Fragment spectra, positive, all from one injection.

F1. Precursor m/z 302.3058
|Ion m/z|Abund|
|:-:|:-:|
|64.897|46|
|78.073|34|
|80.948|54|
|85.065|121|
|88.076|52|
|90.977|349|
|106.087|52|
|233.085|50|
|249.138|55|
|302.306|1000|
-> Tentative composition C18H40NO2+. Eluted at 5.3 min.

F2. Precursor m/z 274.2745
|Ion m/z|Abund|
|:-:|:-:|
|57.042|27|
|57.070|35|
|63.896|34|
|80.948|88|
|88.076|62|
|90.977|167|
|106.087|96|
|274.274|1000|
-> The ion is C16H36NO2+. Eluted at 5.2 min.

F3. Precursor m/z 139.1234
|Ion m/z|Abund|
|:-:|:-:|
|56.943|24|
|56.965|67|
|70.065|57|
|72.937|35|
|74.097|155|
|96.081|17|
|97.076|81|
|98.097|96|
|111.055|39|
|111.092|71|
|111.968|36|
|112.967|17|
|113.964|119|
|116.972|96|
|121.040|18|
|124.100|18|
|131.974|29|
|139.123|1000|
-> Tentative composition C8H15N2+. A better scan would help confirm this. Eluted at 5.4 min.

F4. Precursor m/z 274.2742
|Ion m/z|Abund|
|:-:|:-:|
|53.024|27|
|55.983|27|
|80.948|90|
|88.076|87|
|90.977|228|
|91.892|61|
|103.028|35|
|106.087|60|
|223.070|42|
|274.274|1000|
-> The ion is C16H36NO2+. Eluted at 5.4 min.

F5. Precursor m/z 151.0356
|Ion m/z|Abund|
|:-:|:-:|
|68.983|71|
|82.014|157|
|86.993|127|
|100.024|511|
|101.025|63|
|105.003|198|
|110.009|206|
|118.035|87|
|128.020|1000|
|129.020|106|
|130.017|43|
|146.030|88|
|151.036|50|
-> Probably not a sample metabolite as such: magnesium adduct ion, MgC5H7N2O2+. Eluted at 5.2 min.

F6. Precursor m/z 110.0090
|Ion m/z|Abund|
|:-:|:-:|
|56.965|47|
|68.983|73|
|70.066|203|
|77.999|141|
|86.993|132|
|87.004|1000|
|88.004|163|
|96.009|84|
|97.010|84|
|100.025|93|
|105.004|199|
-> Probably not a sample metabolite as such: magnesium adduct ion, MgC3H4NO2+. Eluted at 5.1 min.

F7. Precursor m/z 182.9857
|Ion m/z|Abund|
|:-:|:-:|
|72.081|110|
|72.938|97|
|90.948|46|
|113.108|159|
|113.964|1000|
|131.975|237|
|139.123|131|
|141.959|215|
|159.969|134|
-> Reads as inorganic or metal-containing ion. Eluted at 5.2 min.

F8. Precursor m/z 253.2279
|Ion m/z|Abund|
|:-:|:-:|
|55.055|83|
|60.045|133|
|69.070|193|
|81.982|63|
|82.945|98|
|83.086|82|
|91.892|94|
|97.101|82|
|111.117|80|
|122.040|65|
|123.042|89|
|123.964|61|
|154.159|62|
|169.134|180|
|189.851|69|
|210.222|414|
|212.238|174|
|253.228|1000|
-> Likely formula C15H28N2O ([M+H]+, ion C15H29N2O+). A better scan would help confirm this. Eluted at 5.3 min.
Ranked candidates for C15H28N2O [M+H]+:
- bis(4-ethylpiperidin-1-yl)methanone, CCC1CCN(C(=O)N2CCC(CC)CC2)CC1, p=0.14
- bis(3-ethylpiperidin-1-yl)methanone, CCC1CCCN(C(=O)N2CCCC(CC)C2)C1, p=0.13
- CC(C)C=C1CCCCC1N(C)C(=O)NC(C)C, p=0.03
- none of these, p=0.70
Assigned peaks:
- 253.228 C15H29N2O+ (precursor)
- 210.222 C14H28N+ (HNCO lost)
- 169.134 C9H17N2O+ (C6H12 lost)
- 154.159 C10H20N+ (C5H9NO lost)
- 111.117 C8H15+
- 97.101 C7H13+
- 83.086 C6H11+
- 69.070 C5H9+
- 60.045 C2H6NO+
- 55.055 C4H7+

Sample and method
Organism: Homo sapiens
Mass spectrometer: Q Exactive
Material: serum
Data set: U19 T1000 Serum Untargeted Metabolomics
